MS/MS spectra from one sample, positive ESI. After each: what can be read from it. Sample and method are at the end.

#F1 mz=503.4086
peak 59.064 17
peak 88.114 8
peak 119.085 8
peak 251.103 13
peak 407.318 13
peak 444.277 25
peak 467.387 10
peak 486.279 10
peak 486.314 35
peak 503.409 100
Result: Neutral losses: 2 H2O to 467.387. Small ions: 119.085 C9H11+. Eluted at 97 s.

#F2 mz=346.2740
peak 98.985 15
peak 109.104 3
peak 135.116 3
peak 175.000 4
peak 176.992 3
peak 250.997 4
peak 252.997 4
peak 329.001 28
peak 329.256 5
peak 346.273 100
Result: Tentative composition C22H36NO2+. Eluted at 96 s.

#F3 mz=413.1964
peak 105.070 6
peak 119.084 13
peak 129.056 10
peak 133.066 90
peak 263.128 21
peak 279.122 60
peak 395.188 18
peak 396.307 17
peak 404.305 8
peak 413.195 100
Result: Neutral losses: H2O to 395.188. Small ions: 105.070 C8H9+. Eluted at 45 s.

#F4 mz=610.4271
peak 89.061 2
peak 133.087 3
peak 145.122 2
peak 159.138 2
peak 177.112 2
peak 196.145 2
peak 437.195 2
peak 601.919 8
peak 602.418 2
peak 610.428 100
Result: Small ions: 159.138 C9H19O2+, 133.087 C6H13O3+. Commonly read as 133.087 (polyethylene glycol unit), though other structures fit. Eluted at 36 s.

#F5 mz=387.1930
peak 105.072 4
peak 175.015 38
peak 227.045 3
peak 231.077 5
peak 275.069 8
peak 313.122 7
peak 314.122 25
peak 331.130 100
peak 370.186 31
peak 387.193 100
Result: Neutral losses: C4H8 to 331.130. Candidate ion formulas, none certain: C21H27N2O5+ (55% of fragment height). Eluted at 45 s.

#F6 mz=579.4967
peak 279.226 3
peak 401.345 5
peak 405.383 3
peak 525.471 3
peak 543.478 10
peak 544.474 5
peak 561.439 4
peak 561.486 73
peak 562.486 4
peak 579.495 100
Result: Neutral losses: H2O to 561.486, 2 H2O to 543.478. Eluted at 229 s.

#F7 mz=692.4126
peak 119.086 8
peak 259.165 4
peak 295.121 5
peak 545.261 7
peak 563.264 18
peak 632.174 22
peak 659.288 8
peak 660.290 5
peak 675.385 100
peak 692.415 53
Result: Neutral losses: NH3 to 675.385. Small ions: 119.086 C9H11+. Eluted at 151 s.

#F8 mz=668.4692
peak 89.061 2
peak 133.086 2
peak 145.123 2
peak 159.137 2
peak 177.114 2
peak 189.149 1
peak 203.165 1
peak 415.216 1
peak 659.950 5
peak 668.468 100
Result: Small ions: 145.123 C8H17O2+, 133.086 C6H13O3+. Commonly read as 133.086 (polyethylene glycol unit), though other structures fit. Eluted at 41 s.

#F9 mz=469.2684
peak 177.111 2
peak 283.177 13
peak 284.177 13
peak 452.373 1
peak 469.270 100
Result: Tentative composition C26H34N6NaO+. Eluted at 223 s.
Fragment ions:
m/z 469.270 C26H34N6NaO+ (precursor)
m/z 284.177 C17H22N3O+
m/z 283.177 C16H24N2NaO+

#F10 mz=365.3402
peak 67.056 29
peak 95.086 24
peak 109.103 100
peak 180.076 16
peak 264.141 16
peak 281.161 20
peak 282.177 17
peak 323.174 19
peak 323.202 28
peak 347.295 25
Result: Tentative composition C24H45O2+. Eluted at 217 s.

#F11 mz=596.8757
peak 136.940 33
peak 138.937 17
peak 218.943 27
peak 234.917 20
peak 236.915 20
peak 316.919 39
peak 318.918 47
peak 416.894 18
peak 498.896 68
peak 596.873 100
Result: Reads as inorganic or metal-containing ion. Eluted at 25 s.

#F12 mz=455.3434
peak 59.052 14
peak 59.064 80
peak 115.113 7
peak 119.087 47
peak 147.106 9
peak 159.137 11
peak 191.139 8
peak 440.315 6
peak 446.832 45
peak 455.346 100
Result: Small ions: 115.113 C7H15O+. Eluted at 73 s.

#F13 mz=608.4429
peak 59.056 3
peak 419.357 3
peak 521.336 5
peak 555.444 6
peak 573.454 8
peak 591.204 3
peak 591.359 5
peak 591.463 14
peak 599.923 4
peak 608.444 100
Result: Unknown. Eluted at 92 s.

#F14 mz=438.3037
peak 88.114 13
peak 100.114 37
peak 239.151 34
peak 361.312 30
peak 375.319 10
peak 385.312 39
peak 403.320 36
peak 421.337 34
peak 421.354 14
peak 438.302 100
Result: Not annotated. Eluted at 91 s.

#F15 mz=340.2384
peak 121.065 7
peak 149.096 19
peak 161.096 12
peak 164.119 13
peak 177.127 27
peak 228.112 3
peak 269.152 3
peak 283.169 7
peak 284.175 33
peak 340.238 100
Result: Neutral losses: C4H8 to 284.175. Candidate ion formulas, none certain: C21H30N3O+ (84% of fragment height). Top candidate: [M+H]+ of C21H29N3O. Assuming C21H30N3O+: main product ions: 284.175 C17H22N3O+, 177.127 C12H17O+, 164.119 C9H14N3+, 161.096 C11H13O+, 149.096 C10H13O+, 121.065 C8H9O+. Eluted at 158 s.

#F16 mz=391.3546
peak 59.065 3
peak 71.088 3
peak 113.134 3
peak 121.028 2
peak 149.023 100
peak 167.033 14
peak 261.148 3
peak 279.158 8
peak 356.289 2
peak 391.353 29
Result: Tentative composition C21H47N2O4+. This ion alone may not settle the call. Eluted at 138 s.

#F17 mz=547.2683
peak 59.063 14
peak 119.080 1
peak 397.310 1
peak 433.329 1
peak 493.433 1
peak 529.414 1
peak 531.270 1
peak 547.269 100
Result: Tentative composition C25H45N2O7P2+. This ion alone may not settle the call. Eluted at 123 s.

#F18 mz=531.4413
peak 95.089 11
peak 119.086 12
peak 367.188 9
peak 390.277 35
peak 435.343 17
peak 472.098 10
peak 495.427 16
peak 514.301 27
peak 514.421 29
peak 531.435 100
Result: Small ions: 119.086 C9H11+. Eluted at 89 s.

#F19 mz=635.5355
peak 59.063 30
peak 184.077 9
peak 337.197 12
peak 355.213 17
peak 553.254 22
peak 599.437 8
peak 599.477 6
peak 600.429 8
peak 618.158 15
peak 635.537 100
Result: Tentative composition C38H71N2O5+. This ion alone may not settle the call. Eluted at 180 s.

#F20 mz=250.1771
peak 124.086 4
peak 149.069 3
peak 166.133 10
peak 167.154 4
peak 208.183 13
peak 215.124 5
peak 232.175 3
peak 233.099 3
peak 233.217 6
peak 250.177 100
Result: The ion is C13H25NNaO2+. This ion alone may not settle the call. Eluted at 9 s.

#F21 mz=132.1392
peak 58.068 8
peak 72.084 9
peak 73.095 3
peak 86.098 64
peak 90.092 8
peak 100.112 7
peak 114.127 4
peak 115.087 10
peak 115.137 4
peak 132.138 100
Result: Neutral losses: C3H6 to 90.092, C2H6O to 86.098. Small ions: 114.127 C7H16N+, 100.112 C6H14N+, 90.092 C4H12NO+. Eluted at 222 s.

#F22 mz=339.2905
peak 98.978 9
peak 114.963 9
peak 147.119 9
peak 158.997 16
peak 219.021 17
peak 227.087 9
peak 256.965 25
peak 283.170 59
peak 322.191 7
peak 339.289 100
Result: Not annotated. Eluted at 170 s.

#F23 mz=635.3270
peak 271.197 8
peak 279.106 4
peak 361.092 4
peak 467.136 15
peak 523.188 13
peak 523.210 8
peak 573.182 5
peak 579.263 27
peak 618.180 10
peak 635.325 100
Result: Neutral losses: C4H8 to 579.263. Eluted at 223 s.

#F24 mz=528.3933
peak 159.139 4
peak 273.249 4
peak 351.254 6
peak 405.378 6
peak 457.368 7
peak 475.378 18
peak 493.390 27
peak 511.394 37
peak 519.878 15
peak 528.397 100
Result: Small ions: 159.139 C9H19O2+. Eluted at 68 s.

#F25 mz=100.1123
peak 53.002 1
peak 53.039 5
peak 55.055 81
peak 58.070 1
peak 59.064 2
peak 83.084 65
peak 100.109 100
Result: Neutral losses: C2H7N to 55.055. Eluted at 13 s.

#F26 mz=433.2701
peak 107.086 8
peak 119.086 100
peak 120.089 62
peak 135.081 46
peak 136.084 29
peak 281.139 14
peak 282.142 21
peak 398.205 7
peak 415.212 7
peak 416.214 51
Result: Small ions: 135.081 C9H11O+, 119.086 C9H11+, 107.086 C8H11+. Eluted at 37 s.

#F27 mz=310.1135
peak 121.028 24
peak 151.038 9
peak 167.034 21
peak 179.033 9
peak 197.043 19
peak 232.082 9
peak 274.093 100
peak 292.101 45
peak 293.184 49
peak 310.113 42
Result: [M+H]+ of C11H19NO9; best candidate, uncertain: N-acetylneuraminate, CC(=O)NC1C(O)CC(O)(C(=O)O)OC1C(O)C(O)CO. Likely class: Organooxygen compounds. Eluted at 21 s.
Fragment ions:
m/z 310.113 C11H20NO9+ (precursor)
m/z 292.101 C11H18NO8+ (loss of H2O)
m/z 274.093 C11H16NO7+ (loss of 2 H2O)
m/z 232.082 C9H14NO6+ (loss of C2H6O3)
m/z 167.034 C8H7O4+
m/z 151.038 C8H7O3+
m/z 121.028 C7H5O2+
Structure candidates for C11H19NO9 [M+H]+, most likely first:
N-acetylneuraminate, CC(=O)NC1C(O)CC(O)(C(=O)O)OC1C(O)C(O)CO: 0.51
Aceneuramic acid, CC(=O)NC(C(O)CC(=O)C(=O)O)C(O)C(O)C(O)CO: 0.10
CC(=O)NC1C(O)CC(O)(C(=O)O)OC(CO)C(O)C1O: 0.04
CC(=O)NC1C(C(=O)O)OC(C(O)C(O)CO)C(O)C1O: 0.03
none of these: 0.32

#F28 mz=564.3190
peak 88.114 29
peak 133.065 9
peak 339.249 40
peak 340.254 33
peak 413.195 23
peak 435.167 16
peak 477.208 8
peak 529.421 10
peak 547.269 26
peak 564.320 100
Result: No confident match or formula. Eluted at 102 s.

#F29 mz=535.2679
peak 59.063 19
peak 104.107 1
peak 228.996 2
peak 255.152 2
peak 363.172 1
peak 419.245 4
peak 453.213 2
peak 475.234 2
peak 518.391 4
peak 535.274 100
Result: Small ions: 104.107 C5H14NO+. Eluted at 99 s.

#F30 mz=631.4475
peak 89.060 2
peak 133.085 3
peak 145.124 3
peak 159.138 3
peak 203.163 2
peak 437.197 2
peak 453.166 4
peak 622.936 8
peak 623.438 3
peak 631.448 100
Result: Small ions: 89.060 C4H9O2+. Commonly read as 89.060 (polyethylene glycol unit), though other structures fit. Eluted at 33 s.

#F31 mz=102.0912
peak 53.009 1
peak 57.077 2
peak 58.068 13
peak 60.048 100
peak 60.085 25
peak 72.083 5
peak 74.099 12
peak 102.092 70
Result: Tentative composition C5H12NO+. Eluted at 93 s.

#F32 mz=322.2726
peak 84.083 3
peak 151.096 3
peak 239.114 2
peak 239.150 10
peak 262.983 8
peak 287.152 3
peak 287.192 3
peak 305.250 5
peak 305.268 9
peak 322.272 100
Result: Tentative composition C18H37NNaO2+. This ion alone may not settle the call. Eluted at 140 s.

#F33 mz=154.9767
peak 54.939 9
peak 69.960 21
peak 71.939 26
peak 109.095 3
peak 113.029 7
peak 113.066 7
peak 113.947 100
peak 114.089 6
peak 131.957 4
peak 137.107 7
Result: Reads as inorganic or metal-containing ion. Eluted at 5 s.

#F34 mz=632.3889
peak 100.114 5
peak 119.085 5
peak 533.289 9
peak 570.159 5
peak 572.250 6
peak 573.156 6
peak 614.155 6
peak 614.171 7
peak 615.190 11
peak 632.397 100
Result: Small ions: 119.085 C9H11+. Eluted at 100 s.

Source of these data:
Sample origin: Homo sapiens
Study design: Postmortem serum from infants who died of Sudden Infant Death Syndrome was compared with control infants by lipidomics. Pooled plasma, experiment pool and lipid standard runs serve as quality and reference samples.
This injection: material: postmortem serum; method: positive mode; clinical group: control (non-SIDS death)
Study: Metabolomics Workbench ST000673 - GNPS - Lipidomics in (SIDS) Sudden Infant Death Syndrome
